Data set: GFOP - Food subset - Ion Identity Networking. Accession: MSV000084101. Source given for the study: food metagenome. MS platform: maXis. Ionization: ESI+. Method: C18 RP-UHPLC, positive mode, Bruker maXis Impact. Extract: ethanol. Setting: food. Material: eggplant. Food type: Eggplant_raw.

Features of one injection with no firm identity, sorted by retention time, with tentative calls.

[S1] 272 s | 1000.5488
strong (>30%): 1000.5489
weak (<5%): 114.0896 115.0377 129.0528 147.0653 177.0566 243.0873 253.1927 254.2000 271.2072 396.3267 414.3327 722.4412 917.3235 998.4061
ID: [M+H]+ of C50H81NO19; a weak lead is CC1CCC2(NC1)OC1CC3C4CC=C5CC(OC6OC(CO)C(OC7OC(C)C(O)C(O)C7OC7OCC(O)C(O)C7O)C(O)C6OC6OC(C)C(O)C(O)C6O)CCC5(C)C4CCC3(C)C1C2C or something close to it. Class: Steroids and steroid derivatives.
Peaks: 1000.5489: precursor; 722.4412: C39H64NO11+; 396.3267: C27H42NO+; 271.2072: C19H27O+; 253.1927: C19H25+; 243.0873: C11H15O6+; 147.0653: C6H11O4+; 129.0528: C6H9O3+; 115.0377: C5H7O3+; 114.0896: C6H12NO+
Ranked candidates for C50H81NO19 [M+H]+: 0.10 CC1CCC2(NC1)OC1CC3C4CC=C5CC(OC6OC(CO)C(OC7OC(C)C(O)C(O)C7OC7OCC(O)C(O)C7O)C(O)C6OC6OC(C)C(O)C(O)C6O)CCC5(C)C4CCC3(C)C1C2C; 0.04 CC1CCC2(NC1)OC1CC3C4CC=C5CC(OC6OC(CO)C(OC7OC(C)C(O)C(O)C7O)C(OC7OCC(O)C(O)C7O)C6OC6OC(C)C(O)C(O)C6O)CCC5(C)C4CCC3(C)C1C2C; 0.86 something else

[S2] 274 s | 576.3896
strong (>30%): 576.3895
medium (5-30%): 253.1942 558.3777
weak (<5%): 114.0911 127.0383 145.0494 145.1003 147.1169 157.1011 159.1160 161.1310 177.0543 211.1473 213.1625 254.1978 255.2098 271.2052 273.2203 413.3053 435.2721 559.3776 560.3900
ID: [M+H]+ of C33H53NO7; a weak lead is 3beta-{O-glucopyranosyloxy}-22alphaN-spirosol-5-ene, CC1CCC2(NC1)OC1CC3C4CC=C5CC(OC6OC(CO)C(O)C(O)C6O)CCC5(C)C4CCC3(C)C1C2C or something close to it. Class: Steroids and steroid derivatives.
Peaks: 576.3895: precursor; 558.3777: C33H52NO6+ (loss of H2O); 435.2721: C25H39O6+ (loss of C8H15NO); 413.3053: C27H41O3+ (loss of C6H13NO4); 273.2203: C19H29O+; 271.2052: C19H27O+; 255.2098: C19H27+; 253.1942: C19H25+; 213.1625: C16H21+; 211.1473: C16H19+; 177.0543: C10H9O3+; 161.1310: C12H17+; 159.1160: C12H15+; 157.1011: C12H13+; 147.1169: C11H15+; 145.1003: C11H13+; 145.0494: C6H9O4+; 127.0383: C6H7O3+; 114.0911: C6H12NO+
Ranked candidates for C33H53NO7 [M+H]+: 0.56 3beta-{O-glucopyranosyloxy}-22alphaN-spirosol-5-ene, CC1CCC2(NC1)OC1CC3C4CC=C5CC(OC6OC(CO)C(O)C(O)C6O)CCC5(C)C4CCC3(C)C1C2C; 0.04 CC1CC(O)C2C(C)C3C(CC4C5CC=C6CC(OC7OC(CO)C(O)C(O)C7O)CCC6(C)C5CCC43C)N2C1; 0.40 something else

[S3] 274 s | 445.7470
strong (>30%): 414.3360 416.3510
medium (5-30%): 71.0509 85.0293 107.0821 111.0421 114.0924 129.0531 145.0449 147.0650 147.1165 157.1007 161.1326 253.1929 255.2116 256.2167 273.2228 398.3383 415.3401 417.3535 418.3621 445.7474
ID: Fragments with one fitting formula: 85.0293 C4H5O2+, 71.0509 C4H7O+.

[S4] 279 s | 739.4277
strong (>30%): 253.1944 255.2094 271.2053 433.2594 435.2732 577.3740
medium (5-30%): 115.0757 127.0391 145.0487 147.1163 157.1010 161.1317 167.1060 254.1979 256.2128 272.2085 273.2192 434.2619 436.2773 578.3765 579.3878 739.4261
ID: [M+H-H2O]+ of C39H64O14; a weak lead is CC(CCC1(O)OC2CC3C4CC=C5CC(OC6OC(CO)C(O)C(O)C6O)CCC5(C)C4CCC3(C)C2C1C)COC1OC(CO)C(O)C(O)C1O or something close to it. Class: Steroids and steroid derivatives.
Peaks: 739.4261: precursor; 579.3878: C33H55O8+ (loss of C6H8O5); 577.3740: C33H53O8+ (loss of C6H10O5); 435.2732: C25H39O6+; 433.2594: C25H37O6+; 273.2192: C19H29O+; 271.2053: C19H27O+; 255.2094: C19H27+; 253.1944: C19H25+; 167.1060: C10H15O2+; 161.1317: C12H17+; 157.1010: C12H13+; 147.1163: C11H15+; 145.0487: C6H9O4+; 127.0391: C6H7O3+; 115.0757: C6H11O2+
Ranked candidates: 0.13 CC(CCC1(O)OC2CC3C4CC=C5CC(OC6OC(CO)C(O)C(O)C6O)CCC5(C)C4CCC3(C)C2C1C)COC1OC(CO)C(O)C(O)C1O as [M+H-H2O]+; 0.13 Funkioside C, CC1CCC2(OC1)OC1CC3C4CC=C5CC(OC6OC(CO)C(OC7OC(CO)C(O)C(O)C7O)C(O)C6O)CCC5(C)C4CCC3(C)C1C2C as [M+H]+; 0.07 Melongoside F, CC1CCC2(OC1)OC1CC3C4CC=C5CC(OC6OC(CO)C(O)C(O)C6OC6OC(CO)C(O)C(O)C6O)CCC5(C)C4CCC3(C)C1C2C as [M+H]+; 0.04 CC1CCC2(OC1)OC1CC3C4CC=C5CC(OC6OC(CO)C(O)C(OC7OC(CO)C(O)C(O)C7O)C6O)CCC5(C)C4CCC3(C)C1C2C as [M+H]+; 0.63 something else

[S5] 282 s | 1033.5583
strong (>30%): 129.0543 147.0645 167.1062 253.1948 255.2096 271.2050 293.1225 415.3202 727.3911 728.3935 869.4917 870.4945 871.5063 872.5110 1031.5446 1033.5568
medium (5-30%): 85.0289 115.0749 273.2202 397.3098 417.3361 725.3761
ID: [M+H-H2O]+ of C51H86O22; a weak lead is CC(CCC1(O)OC2CC3C4CCC5CC(OC6OC(CO)C(OC7OC(C)C(O)C(O)C7O)C(O)C6OC6OC(C)C(O)C(O)C6O)CCC5(C)C4CCC3(C)C2C1C)COC1OC(CO)C(O)C(O)C1O or something close to it. Class: Steroids and steroid derivatives.
Peaks: 1033.5568: precursor; 871.5063: C45H75O16+ (loss of C6H10O5); 417.3361: C27H45O3+; 415.3202: C27H43O3+; 397.3098: C27H41O2+; 293.1225: C12H21O8+; 273.2202: C19H29O+; 271.2050: C19H27O+; 255.2096: C19H27+; 253.1948: C19H25+; 167.1062: C10H15O2+; 147.0645: C6H11O4+; 129.0543: C6H9O3+; 115.0749: C6H11O2+; 85.0289: C4H5O2+

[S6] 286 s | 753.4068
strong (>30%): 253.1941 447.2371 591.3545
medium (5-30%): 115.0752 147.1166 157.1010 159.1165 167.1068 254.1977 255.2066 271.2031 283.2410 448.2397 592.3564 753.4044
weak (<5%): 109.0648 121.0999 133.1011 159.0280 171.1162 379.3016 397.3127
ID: Likely formula C39H60O14 ([M+H]+, ion C39H61O14+). Class: Steroids and steroid derivatives.
Peaks: 753.4044: precursor; 591.3545: C33H51O9+ (loss of C6H10O5); 447.2371: C25H35O7+; 397.3127: C27H41O2+; 283.2410: C21H31+; 271.2031: C19H27O+; 253.1941: C19H25+; 167.1068: C10H15O2+; 159.1165: C12H15+; 157.1010: C12H13+; 147.1166: C11H15+; 133.1011: C10H13+; 115.0752: C6H11O2+

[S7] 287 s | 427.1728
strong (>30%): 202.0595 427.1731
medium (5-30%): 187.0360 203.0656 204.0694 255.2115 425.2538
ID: Best ion formula, uncertain: C22H28NaO7+.
Peaks: 427.1731: precursor; 255.2115: C19H27+ (loss of C3HNaO7); 187.0360: C9H8NaO3+
Ranked candidates for C22H28O7 [M+Na]+: 0.12 C=CCc1cc(O)c(OC(C)C(O)c2cc(OC)c(OC)c(OC)c2)c(OC)c1 (in silico); 0.08 C=Cc1cc(OC)c(OC(C)C(O)c2cc(OC)c(OC)c(OC)c2)c(OC)c1; 0.80 something else

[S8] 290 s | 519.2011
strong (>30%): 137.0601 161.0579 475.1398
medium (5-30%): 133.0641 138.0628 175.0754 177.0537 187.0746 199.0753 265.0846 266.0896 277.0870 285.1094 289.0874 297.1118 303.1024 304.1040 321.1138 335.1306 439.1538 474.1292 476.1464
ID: Best ion formula, uncertain: C30H31O8+.
Peaks: 475.1398: C27H23O8+ (loss of C3H8); 439.1538: C28H23O5+ (loss of C2H8O3); 335.1306: C21H19O4+ (loss of C9H12O4); 321.1138: C20H17O4+ (loss of C10H14O4); 303.1024: C20H15O3+; 297.1118: C18H17O4+; 289.0874: C19H13O3+; 285.1094: C17H17O4+; 277.0870: C18H13O3+; 265.0846: C17H13O3+; 199.0753: C13H11O2+; 187.0746: C12H11O2+; 177.0537: C10H9O3+; 175.0754: C11H11O2+; 161.0579: C10H9O2+; 137.0601: C8H9O2+; 133.0641: C9H9O+

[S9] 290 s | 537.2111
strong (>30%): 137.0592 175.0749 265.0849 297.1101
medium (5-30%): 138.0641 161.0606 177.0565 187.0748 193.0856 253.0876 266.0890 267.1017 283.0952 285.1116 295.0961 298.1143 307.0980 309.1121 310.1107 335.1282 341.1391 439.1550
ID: Likely formula C30H32O9 ([M+H]+, ion C30H33O9+).
Peaks: 439.1550: C28H23O5+ (loss of C2H10O4); 341.1391: C20H21O5+ (loss of C10H12O4); 335.1282: C21H19O4+; 309.1121: C19H17O4+; 307.0980: C19H15O4+; 297.1101: C18H17O4+; 295.0961: C18H15O4+; 285.1116: C17H17O4+; 283.0952: C17H15O4+; 267.1017: C17H15O3+; 265.0849: C17H13O3+; 253.0876: C16H13O3+; 193.0856: C11H13O3+; 187.0748: C12H11O2+; 175.0749: C11H11O2+; 161.0606: C10H9O2+; 137.0592: C8H9O2+
Ranked candidates: 0.13 COc1cc(C2Oc3c(OC)cc(C4Oc5c(OC)cc(C=CCO)cc5C4CO)cc3C2CO)ccc1O as [M+H]+; 0.08 COc1cc(C(O)C(CO)Oc2ccc(C3Oc4c(OC)cc(C=CCO)cc4C3CO)cc2OC)ccc1O as [M+H-H2O]+; 0.79 something else

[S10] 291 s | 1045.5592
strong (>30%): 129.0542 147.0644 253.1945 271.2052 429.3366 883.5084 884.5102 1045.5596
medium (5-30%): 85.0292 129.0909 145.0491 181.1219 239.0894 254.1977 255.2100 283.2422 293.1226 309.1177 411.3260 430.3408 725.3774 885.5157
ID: Ion formula C52H85O21+; adduct and structure open. Class: Steroids and steroid derivatives.
Peaks: 1045.5596: precursor; 429.3366: C28H45O3+; 411.3260: C28H43O2+; 309.1177: C12H21O9+; 293.1226: C12H21O8+; 283.2422: C21H31+; 271.2052: C19H27O+; 255.2100: C19H27+; 253.1945: C19H25+; 239.0894: C12H15O5+; 181.1219: C11H17O2+; 147.0644: C6H11O4+; 145.0491: C6H9O4+; 129.0909: C7H13O2+; 129.0542: C6H9O3+; 85.0292: C4H5O2+

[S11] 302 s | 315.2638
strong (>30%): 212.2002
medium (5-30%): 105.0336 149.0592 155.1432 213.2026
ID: Tentatively 2-[3-(decanoylamino)propyl-dimethylazaniumyl]acetate, CCCCCCCCCC(=O)NCCC[N+](C)(C)CC(=O)[O-] (C17H34N2O3, [M+H]+).
Peaks: 212.2002: C13H26NO+ (loss of C4H9NO2); 155.1432: C10H19O+ (loss of C7H16N2O2); 149.0592: C9H9O2+ (loss of C8H26N2O); 105.0336: C7H5O+
Ranked candidates for C17H34N2O3 [M+H]+: 0.53 2-[3-(decanoylamino)propyl-dimethylazaniumyl]acetate, CCCCCCCCCC(=O)NCCC[N+](C)(C)CC(=O)[O-]; 0.47 something else

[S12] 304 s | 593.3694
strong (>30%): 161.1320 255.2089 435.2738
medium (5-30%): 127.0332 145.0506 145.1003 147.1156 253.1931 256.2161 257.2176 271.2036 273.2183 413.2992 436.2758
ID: Best ion formula, uncertain: C33H53O9+.
Peaks: 435.2738: C25H39O6+ (loss of C8H14O3); 273.2183: C19H29O+; 271.2036: C19H27O+; 255.2089: C19H27+; 253.1931: C19H25+; 161.1320: C12H17+; 147.1156: C11H15+; 145.1003: C11H13+; 145.0506: C6H9O4+

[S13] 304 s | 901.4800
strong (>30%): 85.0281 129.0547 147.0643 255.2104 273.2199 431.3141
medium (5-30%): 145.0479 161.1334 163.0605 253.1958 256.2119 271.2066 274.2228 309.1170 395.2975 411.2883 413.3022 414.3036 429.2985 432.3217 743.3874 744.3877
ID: Likely formula C45H72O18 ([M+H]+, ion C45H73O18+). Class: Steroids and steroid derivatives.
Peaks: 743.3874: C37H59O15+ (loss of C8H14O3); 431.3141: C27H43O4+; 429.2985: C27H41O4+; 413.3022: C27H41O3+; 411.2883: C27H39O3+; 309.1170: C12H21O9+; 273.2199: C19H29O+; 271.2066: C19H27O+; 255.2104: C19H27+; 253.1958: C19H25+; 163.0605: C6H11O5+; 161.1334: C12H17+; 147.0643: C6H11O4+; 145.0479: C6H9O4+; 129.0547: C6H9O3+; 85.0281: C4H5O2+
Ranked candidates for C45H72O18 [M+H]+: 0.15 CC(CCC(=O)C(C)C1C(=O)CC2C3CC=C4CC(OC5OC(CO)C(O)C(O)C5OC5OC(C)C(O)C(O)C5O)CCC4(C)C3CCC21C)COC1OC(CO)C(O)C(O)C1O; 0.07 CC1CCC2(OC1O)OC1CC3C4CC=C5CC(OC6OC(CO)C(OC7OC(CO)C(O)C(O)C7O)C(O)C6OC6OC(C)C(O)C(O)C6O)CCC5(C)C4CCC3(C)C1C2C; 0.06 Fistuloside B, CC1CCC2(OC1)OC1CC3C4CC=C5CC(OC6OC(CO)C(O)C(OC7OC(CO)C(O)C(O)C7O)C6OC6OC(C)C(O)C(O)C6O)C(O)CC5(C)C4CCC3(C)C1C2C; 0.72 something else

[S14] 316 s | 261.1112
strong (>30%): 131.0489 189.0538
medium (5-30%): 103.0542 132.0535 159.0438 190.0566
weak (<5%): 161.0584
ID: [M+H]+ of C15H16O4; a weak lead is Isomeranzin, COc1ccc2ccc(=O)oc2c1CC(=O)C(C)C or something close to it. Class: Coumarins and derivatives.
Peaks: 189.0538: C11H9O3+ (loss of C4H8O); 161.0584: C10H9O2+ (loss of C5H8O2); 159.0438: C10H7O2+ (loss of C5H10O2); 131.0489: C9H7O+ (loss of C6H10O3); 103.0542: C8H7+ (loss of C7H10O4)
Ranked candidates: 0.13 Meranzin, COc1ccc2ccc(=O)oc2c1CC(O)C(C)(C)O as [M+H-H2O]+; 0.09 Isomeranzin, COc1ccc2ccc(=O)oc2c1CC(=O)C(C)C as [M+H]+; 0.08 Meranzin, COc1ccc2ccc(=O)oc2c1CC1OC1(C)C as [M+H]+; 0.70 something else

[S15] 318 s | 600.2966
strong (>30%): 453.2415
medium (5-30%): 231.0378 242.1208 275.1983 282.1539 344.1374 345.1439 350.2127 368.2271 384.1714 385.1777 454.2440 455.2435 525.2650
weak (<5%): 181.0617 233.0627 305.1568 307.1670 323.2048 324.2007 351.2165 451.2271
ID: Ranked ion formulas (unconfirmed): C36H42NO7+ 0.15.

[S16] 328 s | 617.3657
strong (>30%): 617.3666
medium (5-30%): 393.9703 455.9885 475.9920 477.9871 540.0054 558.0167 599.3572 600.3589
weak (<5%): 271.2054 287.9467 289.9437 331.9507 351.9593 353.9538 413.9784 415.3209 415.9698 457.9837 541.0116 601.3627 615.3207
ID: Ion formula C33H54NaO9+; adduct and structure open.

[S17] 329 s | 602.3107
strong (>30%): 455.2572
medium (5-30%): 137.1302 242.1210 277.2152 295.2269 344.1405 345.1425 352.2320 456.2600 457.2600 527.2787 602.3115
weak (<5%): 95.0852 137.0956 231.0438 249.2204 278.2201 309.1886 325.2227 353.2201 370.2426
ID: Best ion formula, uncertain: C28H48N3O9S+. The call may need more than this one scan.
Peaks: 602.3115: precursor; 527.2787: C26H43N2O7S+ (loss of C2H5NO2); 295.2269: C18H31O3+; 277.2152: C18H29O2+

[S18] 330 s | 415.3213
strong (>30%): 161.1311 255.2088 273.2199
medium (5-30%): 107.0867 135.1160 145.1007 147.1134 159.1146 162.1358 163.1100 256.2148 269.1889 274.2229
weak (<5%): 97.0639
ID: Likely formula C27H42O3 ([M+H]+, ion C27H43O3+).
Peaks: 273.2199: C19H29O+ (loss of C8H14O2); 269.1889: C19H25O+ (loss of C8H18O2); 255.2088: C19H27+ (loss of C8H16O3); 163.1100: C11H15O+; 161.1311: C12H17+; 159.1146: C12H15+; 145.1007: C11H13+; 135.1160: C10H15+; 107.0867: C8H11+; 97.0639: C6H9O+
Ranked candidates for C27H42O3 [M+H]+: 0.08 CC1COC23OC4CC5C6CCC7CC(O)CCC7(C)C6CCC5(C)C4C2(C)C3C1; 0.07 CC1C=CC2(OC1)OC1CC3C4CCC5CC(O)CCC5(C)C4CCC3(C)C1C2C (in silico); 0.85 something else

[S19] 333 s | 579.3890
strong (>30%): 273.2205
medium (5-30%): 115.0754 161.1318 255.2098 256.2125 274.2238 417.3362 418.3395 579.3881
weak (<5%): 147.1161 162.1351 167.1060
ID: [M+H]+ of C33H54O8; probably Timosaponin a1, CC1CCC2(OC1)OC1CC3C4CCC5CC(OC6OC(CO)C(O)C(O)C6O)CCC5(C)C4CCC3(C)C1C2C or a near isomer.
Peaks: 579.3881: precursor; 417.3362: C27H45O3+ (loss of C6H10O5); 273.2205: C19H29O+; 255.2098: C19H27+; 161.1318: C12H17+; 115.0754: C6H11O2+
Ranked candidates: 0.20 Timosaponin a1, CC1CCC2(OC1)OC1CC3C4CCC5CC(OC6OC(CO)C(O)C(O)C6O)CCC5(C)C4CCC3(C)C1C2C as [M+H]+; 0.07 Asparagoside B, CC(CCC1(O)OC2CC3C4CCC5CC(O)CCC5(C)C4CCC3(C)C2C1C)COC1OC(CO)C(O)C(O)C1O as [M+H-H2O]+; 0.73 something else

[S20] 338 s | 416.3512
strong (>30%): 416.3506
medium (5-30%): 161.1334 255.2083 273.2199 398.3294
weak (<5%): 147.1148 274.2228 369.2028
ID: Ranked ion formulas (unconfirmed): C27H46NO2+ 0.73. If right, neutral C27H45NO2, [M+H]+. Under C27H46NO2+: fragment formulas: 273.2199 C19H29O+, 255.2083 C19H27+, 161.1334 C12H17+, 147.1148 C11H15+.

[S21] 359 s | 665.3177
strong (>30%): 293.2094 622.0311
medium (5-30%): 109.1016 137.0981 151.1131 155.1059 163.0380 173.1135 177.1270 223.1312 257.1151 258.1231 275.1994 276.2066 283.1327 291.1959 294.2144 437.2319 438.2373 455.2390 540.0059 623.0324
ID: Fragments with one fitting formula: 151.1131 C10H15O+, 109.1016 C8H13+.

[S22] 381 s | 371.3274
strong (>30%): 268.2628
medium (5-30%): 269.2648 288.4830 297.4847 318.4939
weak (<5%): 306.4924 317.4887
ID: Best ion formula, uncertain: C21H43N2O3+.
Peaks: 268.2628: C17H34NO+ (loss of C4H9NO2)
